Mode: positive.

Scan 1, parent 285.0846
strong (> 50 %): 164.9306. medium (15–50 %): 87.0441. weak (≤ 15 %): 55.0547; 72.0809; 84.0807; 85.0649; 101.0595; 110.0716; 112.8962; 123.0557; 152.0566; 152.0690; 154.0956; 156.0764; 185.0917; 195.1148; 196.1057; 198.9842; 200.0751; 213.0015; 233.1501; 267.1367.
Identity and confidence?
The ion is C10H18KN2O5+. Another ion of the same compound would help confirm this. Retention time: 0.3 min.

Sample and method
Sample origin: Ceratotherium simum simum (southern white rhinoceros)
Acquired on: Q Exactive
Run details: extract: methanol-water (1:1); setting: zoo; latitude and longitude as deposited: 32.88 N, 117.23 W; material: feces; method: C18 reverse phase, positive ESI, Q Exactive; health: healthy; sex: female
Dataset: SD Zoo - Rhino fecal samples 2019
Repository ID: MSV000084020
